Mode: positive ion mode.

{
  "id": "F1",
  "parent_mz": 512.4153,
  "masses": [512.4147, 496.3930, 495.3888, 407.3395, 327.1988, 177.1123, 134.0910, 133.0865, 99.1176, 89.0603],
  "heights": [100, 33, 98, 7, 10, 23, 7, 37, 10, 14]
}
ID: [M+NH4]+ of C26H54O8; a weak lead is Dodecylheptaglycol, CCCCCCCCCCCCOCCOCCOCCOCCOCCOCCOCCO or something close to it. A better scan would help confirm this. Retention time: 6.9 min.
Structure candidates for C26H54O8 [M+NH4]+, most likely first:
- Dodecylheptaglycol, CCCCCCCCCCCCOCCOCCOCCOCCOCCOCCOCCO (0.62)
- other (0.38)
Peak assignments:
- m/z 512.4147 precursor
- m/z 495.3888 C26H55O8+ loss of NH3
- m/z 177.1123 C8H17O4+
- m/z 133.0865 C6H13O3+
- m/z 99.1176 C7H15+
- m/z 89.0603 C4H9O2+

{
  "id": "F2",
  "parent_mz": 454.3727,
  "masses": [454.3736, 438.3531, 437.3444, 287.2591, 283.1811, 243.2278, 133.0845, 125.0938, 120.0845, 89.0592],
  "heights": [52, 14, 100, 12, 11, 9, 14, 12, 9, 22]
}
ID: Best ion formula, uncertain: C23H52NO7+. A better scan would help confirm this. Retention time: 6.5 min.

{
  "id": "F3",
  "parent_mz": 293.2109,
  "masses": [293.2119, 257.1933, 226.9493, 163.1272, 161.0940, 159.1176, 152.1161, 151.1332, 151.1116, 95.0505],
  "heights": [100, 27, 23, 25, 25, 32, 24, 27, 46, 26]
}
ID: Ion formula C18H29O3+; adduct and structure open. Retention time: 7.0 min.

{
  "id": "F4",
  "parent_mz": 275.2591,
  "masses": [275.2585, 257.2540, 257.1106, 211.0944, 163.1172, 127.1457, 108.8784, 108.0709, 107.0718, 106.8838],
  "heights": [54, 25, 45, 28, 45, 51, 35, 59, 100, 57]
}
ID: Ion formula C16H35O3+; adduct and structure open. A better scan would help confirm this. Some main peaks are unassigned, so the spectrum may be mixed. Retention time: 6.9 min.

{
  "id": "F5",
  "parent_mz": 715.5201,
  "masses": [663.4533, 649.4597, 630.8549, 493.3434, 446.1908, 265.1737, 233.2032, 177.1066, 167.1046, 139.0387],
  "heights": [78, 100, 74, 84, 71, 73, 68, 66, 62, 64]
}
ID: Best ion formula, uncertain: C36H75O13+. This ion alone may not settle the call. Some main peaks are unassigned, so the spectrum may be mixed. Retention time: 6.8 min.

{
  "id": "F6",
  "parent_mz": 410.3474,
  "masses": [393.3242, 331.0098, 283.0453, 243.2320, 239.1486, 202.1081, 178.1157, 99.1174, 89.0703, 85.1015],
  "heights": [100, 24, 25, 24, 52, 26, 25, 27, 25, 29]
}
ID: Ion C21H48NO6+, likely [M+NH4]+ of C21H44O6; structure open. Some main peaks are unassigned, so the spectrum may be mixed. Retention time: 6.5 min.

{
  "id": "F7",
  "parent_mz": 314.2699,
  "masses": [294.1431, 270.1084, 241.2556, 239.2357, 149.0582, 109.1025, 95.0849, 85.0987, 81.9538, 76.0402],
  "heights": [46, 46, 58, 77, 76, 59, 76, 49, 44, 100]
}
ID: Likely N-palmitoylglycine, CCCCCCCCCCCCCCCC(=O)NCC(=O)O or a close isomer (C18H35NO3, [M+H]+). Some main peaks are unassigned, so the spectrum may be mixed. Retention time: 7.1 min.

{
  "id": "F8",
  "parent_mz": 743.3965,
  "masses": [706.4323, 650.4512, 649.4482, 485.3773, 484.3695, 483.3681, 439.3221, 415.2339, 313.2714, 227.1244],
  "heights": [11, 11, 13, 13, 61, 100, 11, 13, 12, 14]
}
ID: No formula scored well. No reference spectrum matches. Retention time: 6.5 min.

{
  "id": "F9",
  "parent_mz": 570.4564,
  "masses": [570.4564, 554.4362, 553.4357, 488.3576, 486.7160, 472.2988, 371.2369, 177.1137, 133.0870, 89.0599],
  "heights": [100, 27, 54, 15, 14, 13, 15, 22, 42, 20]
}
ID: By mass alone: 89.0599 C4H9O2+. No formula scored well. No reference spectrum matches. Retention time: 6.8 min.

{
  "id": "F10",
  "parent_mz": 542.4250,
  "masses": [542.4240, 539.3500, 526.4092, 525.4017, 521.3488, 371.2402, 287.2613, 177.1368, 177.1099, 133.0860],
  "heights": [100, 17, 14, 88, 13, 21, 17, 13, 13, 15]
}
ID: By mass alone: 133.0860 C6H13O3+. No formula scored well. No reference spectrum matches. Retention time: 6.5 min.

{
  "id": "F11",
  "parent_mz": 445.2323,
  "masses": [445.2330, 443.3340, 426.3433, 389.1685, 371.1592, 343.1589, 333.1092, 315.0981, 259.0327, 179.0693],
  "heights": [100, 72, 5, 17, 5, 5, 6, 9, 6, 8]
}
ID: Best ion formula, uncertain: C20H39NaO7P+. This ion alone may not settle the call. Retention time: 7.0 min.

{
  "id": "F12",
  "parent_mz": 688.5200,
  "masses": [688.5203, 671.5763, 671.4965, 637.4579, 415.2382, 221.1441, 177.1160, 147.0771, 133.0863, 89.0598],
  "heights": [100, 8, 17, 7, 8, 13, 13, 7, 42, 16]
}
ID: Ion formula C34H74NO12+; adduct and structure open. A better scan would help confirm this. Retention time: 6.8 min.

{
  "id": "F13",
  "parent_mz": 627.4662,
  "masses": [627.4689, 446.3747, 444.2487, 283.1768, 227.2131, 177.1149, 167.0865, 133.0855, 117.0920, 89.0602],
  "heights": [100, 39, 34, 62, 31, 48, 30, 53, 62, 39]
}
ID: Best ion formula, uncertain: C32H67O11+. This ion alone may not settle the call. Some main peaks are unassigned, so the spectrum may be mixed. Retention time: 6.8 min.

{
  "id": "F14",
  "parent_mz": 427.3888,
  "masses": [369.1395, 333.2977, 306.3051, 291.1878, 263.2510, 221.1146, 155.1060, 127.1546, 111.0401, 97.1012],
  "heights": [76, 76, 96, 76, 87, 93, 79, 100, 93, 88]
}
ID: Best ion formula, uncertain: C25H51N2O3+. A better scan would help confirm this. Some main peaks are unassigned, so the spectrum may be mixed. Retention time: 6.7 min.

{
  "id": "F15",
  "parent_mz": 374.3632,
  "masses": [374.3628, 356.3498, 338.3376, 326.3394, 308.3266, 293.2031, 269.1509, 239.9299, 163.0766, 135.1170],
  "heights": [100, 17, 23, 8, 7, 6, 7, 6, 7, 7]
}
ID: Best ion formula, uncertain: C22H48NO3+. A better scan would help confirm this. Retention time: 6.7 min.

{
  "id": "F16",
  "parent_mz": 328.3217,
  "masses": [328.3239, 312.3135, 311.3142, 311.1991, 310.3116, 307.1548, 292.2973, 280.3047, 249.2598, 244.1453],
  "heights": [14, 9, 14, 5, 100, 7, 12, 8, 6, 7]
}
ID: Ion C20H42NO2+, likely [M+H]+ of C20H41NO2; structure open. Retention time: 6.3 min.
Structure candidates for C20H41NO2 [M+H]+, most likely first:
- N,N-Dimethylsphingosine, CCCCCCCCCCCCCC=CC(O)C(CO)N(C)C (0.12)
- other (0.88)
Peak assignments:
- m/z 328.3239 precursor
- m/z 310.3116 C20H40NO+ loss of H2O

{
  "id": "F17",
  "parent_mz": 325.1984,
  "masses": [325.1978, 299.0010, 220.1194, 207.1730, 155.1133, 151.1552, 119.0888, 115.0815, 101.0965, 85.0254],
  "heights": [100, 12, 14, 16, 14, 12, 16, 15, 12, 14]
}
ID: Best ion formula, uncertain: C16H30NaO5+. This ion alone may not settle the call. Retention time: 7.0 min.

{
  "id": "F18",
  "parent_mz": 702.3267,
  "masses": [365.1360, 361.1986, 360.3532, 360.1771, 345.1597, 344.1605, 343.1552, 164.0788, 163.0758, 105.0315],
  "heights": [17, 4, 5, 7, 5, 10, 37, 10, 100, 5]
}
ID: [2M+NH4]+ of C20H22O5; a weak lead is Di(propylene glycol) dibenzoate, CC(COCC(C)OC(=O)c1ccccc1)OC(=O)c1ccccc1 or something close to it. This ion alone may not settle the call. Retention time: 6.3 min.
Peak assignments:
- m/z 343.1552 C20H23O5+
- m/z 163.0758 C10H11O2+

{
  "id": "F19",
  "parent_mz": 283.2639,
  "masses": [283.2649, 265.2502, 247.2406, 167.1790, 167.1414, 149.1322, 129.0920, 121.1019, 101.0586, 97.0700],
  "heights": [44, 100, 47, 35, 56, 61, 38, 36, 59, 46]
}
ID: Ion formula C18H35O2+; adduct and structure open. Retention time: 6.7 min.

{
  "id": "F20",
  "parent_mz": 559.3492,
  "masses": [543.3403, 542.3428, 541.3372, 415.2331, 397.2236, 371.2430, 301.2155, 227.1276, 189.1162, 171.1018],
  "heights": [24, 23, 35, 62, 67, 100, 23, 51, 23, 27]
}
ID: Mass differences fit H2O to 541.3372. By mass alone: 171.1018 C9H15O3+. No formula scored well. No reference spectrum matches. Retention time: 6.6 min.

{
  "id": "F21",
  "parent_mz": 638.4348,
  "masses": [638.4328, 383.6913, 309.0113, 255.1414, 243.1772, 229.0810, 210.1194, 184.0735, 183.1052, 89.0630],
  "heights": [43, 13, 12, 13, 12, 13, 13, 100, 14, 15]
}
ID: No formula scored well. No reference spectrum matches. Retention time: 6.6 min.

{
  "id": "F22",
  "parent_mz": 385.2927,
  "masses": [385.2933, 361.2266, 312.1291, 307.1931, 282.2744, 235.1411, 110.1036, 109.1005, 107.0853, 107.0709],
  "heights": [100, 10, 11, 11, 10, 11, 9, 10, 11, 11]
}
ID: Best ion formula, uncertain: C20H42NaO5+. This ion alone may not settle the call. Retention time: 6.9 min.

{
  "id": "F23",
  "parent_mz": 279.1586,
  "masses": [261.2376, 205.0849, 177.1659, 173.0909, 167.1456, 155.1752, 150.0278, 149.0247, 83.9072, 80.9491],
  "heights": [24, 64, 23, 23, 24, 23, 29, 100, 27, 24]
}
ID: Best ion formula, uncertain: C16H23O4+. Some main peaks are unassigned, so the spectrum may be mixed. Retention time: 6.5 min.

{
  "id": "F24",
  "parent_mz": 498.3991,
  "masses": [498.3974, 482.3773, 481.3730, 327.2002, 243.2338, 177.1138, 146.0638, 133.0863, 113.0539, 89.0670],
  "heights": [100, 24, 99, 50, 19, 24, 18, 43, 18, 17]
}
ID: Mass differences fit NH3 to 481.3730. By mass alone: 133.0863 C6H13O3+. No formula scored well. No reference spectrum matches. Retention time: 6.5 min.

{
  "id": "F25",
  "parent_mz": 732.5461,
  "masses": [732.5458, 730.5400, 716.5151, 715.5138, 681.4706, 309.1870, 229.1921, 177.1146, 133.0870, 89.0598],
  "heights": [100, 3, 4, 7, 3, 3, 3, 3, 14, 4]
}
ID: Best ion formula, uncertain: C36H78NO13+. Retention time: 6.8 min.

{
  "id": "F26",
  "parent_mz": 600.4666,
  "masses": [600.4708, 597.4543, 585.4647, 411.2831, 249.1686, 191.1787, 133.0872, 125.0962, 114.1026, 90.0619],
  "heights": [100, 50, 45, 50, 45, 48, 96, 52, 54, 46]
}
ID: Ion formula C30H66NO10+; adduct and structure open. A better scan would help confirm this. Retention time: 6.9 min.

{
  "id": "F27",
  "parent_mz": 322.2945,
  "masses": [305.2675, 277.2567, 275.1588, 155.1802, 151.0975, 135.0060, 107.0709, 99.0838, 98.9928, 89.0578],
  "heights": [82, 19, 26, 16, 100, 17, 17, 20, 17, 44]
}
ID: Best ion formula, uncertain: C17H40NO4+. A better scan would help confirm this. Retention time: 6.5 min.

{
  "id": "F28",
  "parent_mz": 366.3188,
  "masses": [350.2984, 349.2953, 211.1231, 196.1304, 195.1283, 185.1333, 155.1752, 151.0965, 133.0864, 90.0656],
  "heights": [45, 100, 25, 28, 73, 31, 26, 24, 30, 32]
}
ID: By mass alone: 151.0965 C6H15O4+, 133.0864 C6H13O3+. No formula scored well. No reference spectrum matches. Retention time: 6.5 min.

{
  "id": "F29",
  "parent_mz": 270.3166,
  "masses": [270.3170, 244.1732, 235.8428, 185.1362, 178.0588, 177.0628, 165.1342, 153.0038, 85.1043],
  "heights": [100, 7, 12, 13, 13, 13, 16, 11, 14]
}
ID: Best ion formula, uncertain: C18H40N+. A better scan would help confirm this. Retention time: 6.9 min.

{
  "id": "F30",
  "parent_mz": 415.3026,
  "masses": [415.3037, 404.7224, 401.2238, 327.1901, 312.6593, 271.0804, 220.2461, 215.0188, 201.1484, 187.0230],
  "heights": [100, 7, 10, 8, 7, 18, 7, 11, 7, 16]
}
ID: Best ion formula, uncertain: C21H44NaO6+. This ion alone may not settle the call. Retention time: 6.5 min.

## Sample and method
Species: Homo sapiens
Acquired on: maXis
Sample metadata: method: C18 reverse phase, ESI positive, maXis; extract: ethanol-water (1:1); clinical group: healthy; material: skin swab
Project: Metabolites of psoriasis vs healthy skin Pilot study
